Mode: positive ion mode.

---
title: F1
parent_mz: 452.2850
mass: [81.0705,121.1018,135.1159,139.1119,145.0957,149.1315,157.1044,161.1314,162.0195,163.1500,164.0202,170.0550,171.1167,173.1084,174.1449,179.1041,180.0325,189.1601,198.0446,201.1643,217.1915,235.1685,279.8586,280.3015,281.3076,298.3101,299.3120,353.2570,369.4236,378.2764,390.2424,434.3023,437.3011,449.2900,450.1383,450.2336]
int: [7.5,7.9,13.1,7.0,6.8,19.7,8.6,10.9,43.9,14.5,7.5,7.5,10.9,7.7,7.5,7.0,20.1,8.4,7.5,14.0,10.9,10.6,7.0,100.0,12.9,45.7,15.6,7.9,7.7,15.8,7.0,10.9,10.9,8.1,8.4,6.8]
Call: Fragments with one fitting formula: 171.1167 C13H15+, 170.0550 C6H8N3O3+, 161.1314 C12H17+, 149.1315 C11H17+, 139.1119 C9H15O+, 135.1159 C10H15+. Observed at 489 s.

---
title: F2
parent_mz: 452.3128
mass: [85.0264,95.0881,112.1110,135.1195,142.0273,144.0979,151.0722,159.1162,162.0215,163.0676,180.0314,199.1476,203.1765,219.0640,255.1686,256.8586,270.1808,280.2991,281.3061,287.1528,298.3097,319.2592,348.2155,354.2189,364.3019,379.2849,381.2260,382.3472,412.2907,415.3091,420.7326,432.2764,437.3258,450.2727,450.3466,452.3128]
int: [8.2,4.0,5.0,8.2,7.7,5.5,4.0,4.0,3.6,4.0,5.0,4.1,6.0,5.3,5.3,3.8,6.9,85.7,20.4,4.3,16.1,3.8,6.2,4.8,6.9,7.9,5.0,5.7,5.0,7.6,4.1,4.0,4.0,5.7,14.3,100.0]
ann: [null,null,"C7H14N+",null,null,null,null,"C12H15+",null,null,null,"C15H19+",null,null,null,null,"C11H29NO4P+","C19H38N+",null,null,"C19H40NO+",null,null,"C19H33NO3P+",null,null,null,null,null,null,null,null,null,null,null,"precursor"]
Call: Tentatively the lipid LPE O-17:1 (C22H46NO6P, [M+H]+). Observed at 491 s.

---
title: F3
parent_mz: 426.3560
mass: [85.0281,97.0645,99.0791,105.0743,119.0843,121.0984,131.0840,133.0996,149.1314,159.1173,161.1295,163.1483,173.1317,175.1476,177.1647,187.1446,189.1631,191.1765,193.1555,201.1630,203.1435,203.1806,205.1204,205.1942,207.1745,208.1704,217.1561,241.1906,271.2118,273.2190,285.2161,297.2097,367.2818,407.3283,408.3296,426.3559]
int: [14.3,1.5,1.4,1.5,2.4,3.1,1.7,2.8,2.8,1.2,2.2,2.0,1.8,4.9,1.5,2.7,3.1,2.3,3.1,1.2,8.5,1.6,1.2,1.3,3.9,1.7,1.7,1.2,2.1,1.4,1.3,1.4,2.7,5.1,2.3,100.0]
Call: Best ion formula, uncertain: C25H48NO4+. This scan alone may not settle the call. Observed at 492 s.

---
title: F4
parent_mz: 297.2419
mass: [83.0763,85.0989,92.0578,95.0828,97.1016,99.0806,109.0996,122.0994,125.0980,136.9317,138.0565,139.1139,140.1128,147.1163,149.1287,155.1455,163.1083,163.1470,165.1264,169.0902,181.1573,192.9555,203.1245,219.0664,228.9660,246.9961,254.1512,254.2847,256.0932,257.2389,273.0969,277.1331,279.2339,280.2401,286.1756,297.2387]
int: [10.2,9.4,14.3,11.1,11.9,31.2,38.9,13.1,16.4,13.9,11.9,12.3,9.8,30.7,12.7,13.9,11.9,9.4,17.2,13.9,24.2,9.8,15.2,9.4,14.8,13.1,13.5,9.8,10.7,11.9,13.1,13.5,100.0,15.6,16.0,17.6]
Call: Composition C18H33O3+; not identified further. Much of the strong signal is not assigned to this ion. Observed at 493 s.

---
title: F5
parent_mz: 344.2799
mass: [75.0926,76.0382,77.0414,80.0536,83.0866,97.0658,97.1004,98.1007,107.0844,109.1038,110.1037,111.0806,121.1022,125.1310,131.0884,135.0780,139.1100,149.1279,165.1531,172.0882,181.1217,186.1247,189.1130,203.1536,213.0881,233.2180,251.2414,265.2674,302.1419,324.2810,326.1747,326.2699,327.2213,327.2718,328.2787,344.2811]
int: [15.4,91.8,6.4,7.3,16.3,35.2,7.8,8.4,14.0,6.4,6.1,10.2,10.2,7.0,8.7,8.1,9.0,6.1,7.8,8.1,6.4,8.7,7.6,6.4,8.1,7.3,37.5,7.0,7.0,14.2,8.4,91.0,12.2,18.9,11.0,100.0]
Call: Losses from the precursor: H2O to 326.2699. Fragments with one fitting formula: 111.0806 C7H11O+, 107.0844 C8H11+, 97.1004 C7H13+. Observed at 495 s.

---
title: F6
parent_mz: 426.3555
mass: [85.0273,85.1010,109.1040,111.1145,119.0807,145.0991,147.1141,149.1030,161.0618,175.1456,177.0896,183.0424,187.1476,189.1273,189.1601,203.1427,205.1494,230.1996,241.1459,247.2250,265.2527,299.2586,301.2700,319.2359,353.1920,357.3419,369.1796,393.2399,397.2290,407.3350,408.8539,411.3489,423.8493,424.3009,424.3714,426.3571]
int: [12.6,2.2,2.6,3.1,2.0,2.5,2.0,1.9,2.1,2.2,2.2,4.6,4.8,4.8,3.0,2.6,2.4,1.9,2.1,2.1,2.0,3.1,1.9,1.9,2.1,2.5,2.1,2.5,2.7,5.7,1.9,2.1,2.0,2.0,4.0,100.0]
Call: Best ion formula, uncertain: C25H48NO4+. This scan alone may not settle the call. Observed at 495 s.

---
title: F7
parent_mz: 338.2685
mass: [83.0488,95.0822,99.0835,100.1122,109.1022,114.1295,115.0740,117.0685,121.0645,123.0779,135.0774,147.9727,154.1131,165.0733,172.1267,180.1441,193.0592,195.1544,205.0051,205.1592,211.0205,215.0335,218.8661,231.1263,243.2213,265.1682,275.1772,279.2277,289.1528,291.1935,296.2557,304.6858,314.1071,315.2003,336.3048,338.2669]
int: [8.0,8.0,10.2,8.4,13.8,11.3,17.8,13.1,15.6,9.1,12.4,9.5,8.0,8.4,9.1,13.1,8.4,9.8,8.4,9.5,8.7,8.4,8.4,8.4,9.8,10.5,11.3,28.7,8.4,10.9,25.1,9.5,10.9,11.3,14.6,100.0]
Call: Best ion formula, uncertain: C20H36NO3+. Observed at 496 s.

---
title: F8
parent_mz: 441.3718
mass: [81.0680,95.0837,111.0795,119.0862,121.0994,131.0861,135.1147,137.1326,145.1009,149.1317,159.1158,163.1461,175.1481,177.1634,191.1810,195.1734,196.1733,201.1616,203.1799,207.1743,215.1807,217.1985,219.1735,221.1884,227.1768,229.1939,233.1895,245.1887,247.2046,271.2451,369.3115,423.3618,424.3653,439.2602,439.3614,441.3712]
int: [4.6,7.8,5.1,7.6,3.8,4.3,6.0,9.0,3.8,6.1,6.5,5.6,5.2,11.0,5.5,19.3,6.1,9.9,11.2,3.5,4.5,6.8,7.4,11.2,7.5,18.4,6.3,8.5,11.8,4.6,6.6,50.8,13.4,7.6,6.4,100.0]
ann: [null,null,"C7H11O+",null,null,"C10H11+",null,"C10H17+","C11H13+","C11H17+","C12H15+",null,"C13H19+","C13H21+",null,"C13H23O+",null,null,null,"C14H23O+",null,null,"C15H23O+","C15H25O+",null,"C17H25+","C16H25O+","C17H25O+","C17H27O+",null,null,"C30H47O+",null,null,null,"precursor"]
Call: [M+H]+ of C30H48O2; a weak lead is Soyaspongenol C, CC1(C)C=CC2(C)CCC3(C)C(=CCC4C5(C)CCC(O)C(C)(CO)C5CCC43C)C2C1 or something close to it. Class: Prenol lipids. Observed at 497 s.
Candidates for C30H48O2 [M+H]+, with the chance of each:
- Soyaspongenol C, CC1(C)C=CC2(C)CCC3(C)C(=CCC4C5(C)CCC(O)C(C)(CO)C5CCC43C)C2C1: 0.22
- CC1(C)CCC23CCC4(C)C(CCC5C6(C)CC(=O)CC(C)(C)C6CCC54C)C2C1OC3: 0.11
- allobetulone, CC1(C)CCC23CCC4(C)C(CCC5C6(C)CCC(=O)C(C)(C)C6CCC54C)C2C1OC3: 0.08
- something else: 0.59

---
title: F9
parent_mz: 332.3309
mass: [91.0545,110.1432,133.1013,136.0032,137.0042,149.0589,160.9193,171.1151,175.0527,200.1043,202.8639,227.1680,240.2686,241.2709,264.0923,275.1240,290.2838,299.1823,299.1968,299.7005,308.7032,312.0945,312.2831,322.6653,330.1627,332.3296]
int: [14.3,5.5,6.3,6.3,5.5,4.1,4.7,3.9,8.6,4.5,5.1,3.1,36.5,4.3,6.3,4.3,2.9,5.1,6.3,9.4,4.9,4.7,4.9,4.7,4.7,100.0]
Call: [M]+ of C23H42N; a weak lead is Benzyl-dimethyl-tetradecylammonium, CCCCCCCCCCCCCC[N+](C)(C)Cc1ccccc1 or something close to it. Observed at 497 s.

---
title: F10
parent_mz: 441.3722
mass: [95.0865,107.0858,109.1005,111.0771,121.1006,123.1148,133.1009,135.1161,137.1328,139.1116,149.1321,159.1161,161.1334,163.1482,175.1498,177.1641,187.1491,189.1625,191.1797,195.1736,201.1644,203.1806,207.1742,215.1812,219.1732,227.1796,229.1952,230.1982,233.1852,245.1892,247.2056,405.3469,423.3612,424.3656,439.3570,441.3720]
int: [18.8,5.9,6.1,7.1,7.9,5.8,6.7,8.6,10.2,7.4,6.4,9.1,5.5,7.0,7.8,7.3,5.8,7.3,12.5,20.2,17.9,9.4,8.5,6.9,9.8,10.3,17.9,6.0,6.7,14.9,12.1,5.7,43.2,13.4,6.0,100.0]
ann: [null,"C8H11+","C8H13+",null,"C9H13+",null,"C10H13+","C10H15+","C10H17+","C9H15O+","C11H17+","C12H15+",null,"C12H19+",null,"C13H21+",null,"C14H21+","C14H23+","C13H23O+",null,null,"C14H23O+",null,"C15H23O+","C17H23+","C17H25+",null,null,"C17H25O+","C17H27O+",null,"C30H47O+",null,null,"precursor"]
Call: [M+H]+ of C30H48O2; a weak lead is Soyaspongenol C, CC1(C)C=CC2(C)CCC3(C)C(=CCC4C5(C)CCC(O)C(C)(CO)C5CCC43C)C2C1 or something close to it. Class: Prenol lipids. Observed at 498 s.
Candidates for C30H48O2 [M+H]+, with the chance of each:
- Soyaspongenol C, CC1(C)C=CC2(C)CCC3(C)C(=CCC4C5(C)CCC(O)C(C)(CO)C5CCC43C)C2C1: 0.23
- CC1(C)CCC23CCC4(C)C(CCC5C6(C)CC(=O)CC(C)(C)C6CCC54C)C2C1OC3: 0.11
- allobetulone, CC1(C)CCC23CCC4(C)C(CCC5C6(C)CCC(=O)C(C)(C)C6CCC54C)C2C1OC3: 0.08
- something else: 0.58

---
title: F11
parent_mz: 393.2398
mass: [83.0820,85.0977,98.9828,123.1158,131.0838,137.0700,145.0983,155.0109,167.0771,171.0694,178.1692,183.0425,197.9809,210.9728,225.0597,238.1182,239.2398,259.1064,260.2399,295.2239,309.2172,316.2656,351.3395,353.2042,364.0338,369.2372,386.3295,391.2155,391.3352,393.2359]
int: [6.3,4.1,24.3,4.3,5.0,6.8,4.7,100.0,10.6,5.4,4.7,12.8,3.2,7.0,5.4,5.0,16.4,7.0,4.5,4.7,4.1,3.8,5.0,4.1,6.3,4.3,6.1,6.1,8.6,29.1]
ann: [null,null,null,"C9H15+",null,null,null,"C3H8O5P+",null,null,null,null,null,null,null,null,null,null,null,null,"C15H34O4P+",null,null,null,null,null,null,null,null,"precursor"]
Call: Best ion formula, uncertain: C19H38O6P+. This scan alone may not settle the call. Observed at 498 s.
Candidates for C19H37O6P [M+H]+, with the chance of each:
- CPA(16:0/0:0), CCCCCCCCCCCCCCCC(=O)OCC1COP(=O)(O)O1: 0.32
- something else: 0.68

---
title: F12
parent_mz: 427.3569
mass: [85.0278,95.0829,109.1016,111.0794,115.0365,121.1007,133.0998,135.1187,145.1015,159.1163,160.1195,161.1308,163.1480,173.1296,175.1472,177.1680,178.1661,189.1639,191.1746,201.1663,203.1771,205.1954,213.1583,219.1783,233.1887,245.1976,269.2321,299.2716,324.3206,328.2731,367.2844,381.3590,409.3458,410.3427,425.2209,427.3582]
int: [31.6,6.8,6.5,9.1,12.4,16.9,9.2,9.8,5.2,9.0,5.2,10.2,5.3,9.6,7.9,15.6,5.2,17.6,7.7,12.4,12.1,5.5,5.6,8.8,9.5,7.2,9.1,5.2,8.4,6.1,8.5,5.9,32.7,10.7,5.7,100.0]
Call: Composition C29H47O2+; not identified further. Observed at 499 s.

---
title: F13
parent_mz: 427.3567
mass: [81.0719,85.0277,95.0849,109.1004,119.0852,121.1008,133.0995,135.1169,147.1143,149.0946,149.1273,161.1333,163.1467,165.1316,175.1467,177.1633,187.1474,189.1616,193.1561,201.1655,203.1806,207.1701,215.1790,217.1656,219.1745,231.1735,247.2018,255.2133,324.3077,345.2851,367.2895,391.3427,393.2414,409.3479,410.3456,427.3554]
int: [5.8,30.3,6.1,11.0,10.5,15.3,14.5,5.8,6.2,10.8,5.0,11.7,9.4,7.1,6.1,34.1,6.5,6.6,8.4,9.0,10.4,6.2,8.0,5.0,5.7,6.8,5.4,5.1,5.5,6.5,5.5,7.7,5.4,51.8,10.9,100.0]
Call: Composition C29H47O2+; not identified further. This scan alone may not settle the call. Observed at 500 s.

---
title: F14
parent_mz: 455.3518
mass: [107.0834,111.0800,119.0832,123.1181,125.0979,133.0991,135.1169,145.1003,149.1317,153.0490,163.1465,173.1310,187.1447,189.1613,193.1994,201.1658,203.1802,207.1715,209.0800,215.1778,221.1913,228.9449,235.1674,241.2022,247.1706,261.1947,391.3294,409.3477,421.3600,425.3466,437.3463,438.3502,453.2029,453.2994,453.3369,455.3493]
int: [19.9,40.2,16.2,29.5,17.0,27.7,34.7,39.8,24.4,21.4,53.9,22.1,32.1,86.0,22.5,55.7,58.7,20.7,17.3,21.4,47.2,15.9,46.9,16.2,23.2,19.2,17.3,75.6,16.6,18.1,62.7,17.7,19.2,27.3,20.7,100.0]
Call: Likely formula C30H46O3 ([M+H]+, ion C30H47O3+). Observed at 501 s.

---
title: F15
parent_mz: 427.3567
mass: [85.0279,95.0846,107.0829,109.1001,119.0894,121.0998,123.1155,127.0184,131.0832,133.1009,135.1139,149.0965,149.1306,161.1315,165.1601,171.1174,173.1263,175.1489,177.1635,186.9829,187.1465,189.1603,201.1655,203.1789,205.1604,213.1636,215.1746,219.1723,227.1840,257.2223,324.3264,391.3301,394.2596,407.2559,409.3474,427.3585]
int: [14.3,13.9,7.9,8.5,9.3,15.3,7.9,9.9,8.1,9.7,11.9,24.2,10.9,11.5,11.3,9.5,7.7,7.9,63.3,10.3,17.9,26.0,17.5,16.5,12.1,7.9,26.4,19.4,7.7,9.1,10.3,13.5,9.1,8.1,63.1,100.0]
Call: Fragments with one fitting formula: 161.1315 C12H17+, 133.1009 C10H13+, 109.1001 C8H13+, 95.0846 C7H11+, 85.0279 C4H5O2+. Observed at 502 s.

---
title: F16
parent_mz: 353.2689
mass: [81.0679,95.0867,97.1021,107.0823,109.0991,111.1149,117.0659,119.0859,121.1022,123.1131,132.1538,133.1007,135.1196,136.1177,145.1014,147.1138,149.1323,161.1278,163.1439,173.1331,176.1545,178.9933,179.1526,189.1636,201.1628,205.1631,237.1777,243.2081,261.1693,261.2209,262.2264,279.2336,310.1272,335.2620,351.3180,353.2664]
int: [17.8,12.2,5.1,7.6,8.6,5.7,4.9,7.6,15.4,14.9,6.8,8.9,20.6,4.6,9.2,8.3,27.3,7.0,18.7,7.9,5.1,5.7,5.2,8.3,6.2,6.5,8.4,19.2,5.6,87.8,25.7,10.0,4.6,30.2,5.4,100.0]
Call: Composition C21H37O4+; not identified further. This scan alone may not settle the call. Observed at 504 s.

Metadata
Species: Mus musculus
MS platform: maXis
Run details: health: autism spectrum disorder model
Dataset: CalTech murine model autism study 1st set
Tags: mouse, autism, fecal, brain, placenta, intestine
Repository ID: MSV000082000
